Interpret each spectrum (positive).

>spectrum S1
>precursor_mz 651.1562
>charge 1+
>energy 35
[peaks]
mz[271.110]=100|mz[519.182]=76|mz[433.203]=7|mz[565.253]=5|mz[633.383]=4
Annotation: Formula candidates: C21H37N2O17P2+ (82% of fragment height). Top candidate: [M+H]+ of C21H36N2O17P2. Under C21H37N2O17P2+: assigned ions: 519.182 C19H36O14P+, 271.110 C13H20O4P+. RT 4917 s.

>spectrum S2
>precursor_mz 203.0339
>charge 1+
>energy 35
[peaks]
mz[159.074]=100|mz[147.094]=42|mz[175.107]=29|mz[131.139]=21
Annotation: The ion is C11H7O4+. A better scan would help confirm this. RT 5216 s.

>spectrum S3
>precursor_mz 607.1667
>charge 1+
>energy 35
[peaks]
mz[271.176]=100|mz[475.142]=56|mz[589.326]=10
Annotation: Formula candidates: C29H27N4O11+ (48% of fragment height). RT 4811 s.

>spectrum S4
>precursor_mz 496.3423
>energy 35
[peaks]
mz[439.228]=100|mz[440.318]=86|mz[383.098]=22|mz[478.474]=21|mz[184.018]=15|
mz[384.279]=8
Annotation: Best ion formula, uncertain: C24H51NO7P+. A better scan would help confirm this. Much of the strong signal is not assigned to this ion. RT 5331 s.

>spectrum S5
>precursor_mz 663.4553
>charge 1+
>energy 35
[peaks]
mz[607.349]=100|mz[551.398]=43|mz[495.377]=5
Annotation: The ion is C42H64O4P+. A better scan would help confirm this. Much of the strong signal is not assigned to this ion. RT 5158 s.

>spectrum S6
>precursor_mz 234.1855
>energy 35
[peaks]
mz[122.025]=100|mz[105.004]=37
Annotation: Best ion formula, uncertain: C15H24NO+. A better scan would help confirm this. Much of the strong signal is not assigned to this ion. RT 4795 s.

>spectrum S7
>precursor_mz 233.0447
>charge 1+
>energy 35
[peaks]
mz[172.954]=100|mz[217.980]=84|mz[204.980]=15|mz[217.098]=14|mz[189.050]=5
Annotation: Likely inorganic or metal-containing ion. (p = 0.65). RT 5151 s.

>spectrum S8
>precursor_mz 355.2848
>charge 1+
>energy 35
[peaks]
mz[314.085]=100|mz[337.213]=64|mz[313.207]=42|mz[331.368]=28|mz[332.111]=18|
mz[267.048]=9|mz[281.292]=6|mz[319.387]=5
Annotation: Best ion formula, uncertain: C21H39O4+. A better scan would help confirm this. Much of the strong signal is not assigned to this ion. RT 5138 s.

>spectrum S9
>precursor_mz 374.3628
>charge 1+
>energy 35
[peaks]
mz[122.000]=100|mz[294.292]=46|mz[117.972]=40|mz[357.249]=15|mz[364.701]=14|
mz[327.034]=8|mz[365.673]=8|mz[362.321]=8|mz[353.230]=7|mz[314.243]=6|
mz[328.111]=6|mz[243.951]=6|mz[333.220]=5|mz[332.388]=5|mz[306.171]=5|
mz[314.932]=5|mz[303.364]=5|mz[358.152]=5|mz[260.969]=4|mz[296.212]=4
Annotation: Best ion formula, uncertain: C22H48NO3+. RT 4791 s.

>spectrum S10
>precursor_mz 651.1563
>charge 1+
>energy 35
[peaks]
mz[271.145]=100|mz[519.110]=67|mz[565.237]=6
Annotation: The ion is C29H31O17+. A better scan would help confirm this. Much of the strong signal is not assigned to this ion. RT 4813 s.

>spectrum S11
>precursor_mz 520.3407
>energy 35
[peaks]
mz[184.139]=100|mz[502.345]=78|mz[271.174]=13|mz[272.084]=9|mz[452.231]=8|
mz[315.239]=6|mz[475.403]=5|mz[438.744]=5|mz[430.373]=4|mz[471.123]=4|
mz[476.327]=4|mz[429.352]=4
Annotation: Best ion formula, uncertain: C26H51NO7P+. A better scan would help confirm this. RT 4880 s.

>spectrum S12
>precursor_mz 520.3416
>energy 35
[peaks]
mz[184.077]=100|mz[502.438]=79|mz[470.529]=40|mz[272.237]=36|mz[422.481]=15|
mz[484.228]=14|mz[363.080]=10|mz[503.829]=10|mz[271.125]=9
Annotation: Best ion formula, uncertain: C26H51NO7P+. A better scan would help confirm this. Much of the strong signal is not assigned to this ion. RT 4853 s.

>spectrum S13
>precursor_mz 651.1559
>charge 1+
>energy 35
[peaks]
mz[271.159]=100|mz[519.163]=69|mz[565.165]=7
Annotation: Formula candidates: C24H38NaO15P2+ (91% of fragment height). RT 5223 s.

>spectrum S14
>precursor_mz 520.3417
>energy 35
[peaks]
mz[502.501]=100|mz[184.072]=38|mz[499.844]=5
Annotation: Best ion formula, uncertain: C26H51NO7P+. A better scan would help confirm this. Much of the strong signal is not assigned to this ion. RT 4977 s.

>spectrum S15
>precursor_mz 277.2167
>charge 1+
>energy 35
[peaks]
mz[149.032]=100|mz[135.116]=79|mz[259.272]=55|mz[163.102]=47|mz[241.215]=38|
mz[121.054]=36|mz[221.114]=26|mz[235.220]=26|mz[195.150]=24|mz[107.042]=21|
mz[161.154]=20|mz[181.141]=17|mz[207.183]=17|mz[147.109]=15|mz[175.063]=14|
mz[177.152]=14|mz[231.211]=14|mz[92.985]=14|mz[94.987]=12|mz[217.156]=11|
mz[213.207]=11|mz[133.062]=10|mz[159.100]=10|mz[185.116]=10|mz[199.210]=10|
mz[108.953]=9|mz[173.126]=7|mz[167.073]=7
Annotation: Losses from the precursor: CH2O2 to 231.211. RT 5000 s.

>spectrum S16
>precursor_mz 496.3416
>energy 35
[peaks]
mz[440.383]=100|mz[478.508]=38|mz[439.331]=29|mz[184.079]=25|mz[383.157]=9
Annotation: Best ion formula, uncertain: C24H51NO7P+. A better scan would help confirm this. Much of the strong signal is not assigned to this ion. RT 5306 s.

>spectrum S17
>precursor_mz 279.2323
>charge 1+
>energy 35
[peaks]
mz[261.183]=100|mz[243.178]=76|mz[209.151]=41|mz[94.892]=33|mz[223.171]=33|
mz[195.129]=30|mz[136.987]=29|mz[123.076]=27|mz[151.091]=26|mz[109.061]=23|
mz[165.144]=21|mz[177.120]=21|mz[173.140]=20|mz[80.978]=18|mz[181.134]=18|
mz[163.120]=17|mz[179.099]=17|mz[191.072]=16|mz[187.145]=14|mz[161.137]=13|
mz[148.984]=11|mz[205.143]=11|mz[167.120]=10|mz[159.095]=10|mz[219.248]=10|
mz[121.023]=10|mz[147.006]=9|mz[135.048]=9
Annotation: Best ion formula, uncertain: C18H31O2+. A better scan would help confirm this. Much of the strong signal is not assigned to this ion. RT 5276 s.

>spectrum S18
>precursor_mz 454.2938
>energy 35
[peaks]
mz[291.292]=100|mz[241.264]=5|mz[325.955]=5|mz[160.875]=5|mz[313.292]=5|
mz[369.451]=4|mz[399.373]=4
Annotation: Best ion formula, uncertain: C21H45NO7P+. A better scan would help confirm this. (p = 0.69). RT 5000 s.

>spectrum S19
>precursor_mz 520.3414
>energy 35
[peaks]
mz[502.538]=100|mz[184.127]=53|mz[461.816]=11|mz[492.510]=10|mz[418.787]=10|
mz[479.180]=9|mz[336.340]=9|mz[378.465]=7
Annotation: Best ion formula, uncertain: C26H51NO7P+. A better scan would help confirm this. Much of the strong signal is not assigned to this ion. RT 4953 s.

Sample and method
Listed for the study as a whole: Petroselinum crispum, blank sample
Acquired on: LTQ-FT (Thermo Fisher Scientific)
Sample: cultivar: Paramount; organism: Petroselinum crispum; tissue: shoot
Data set: LC-MS analysis of parsley
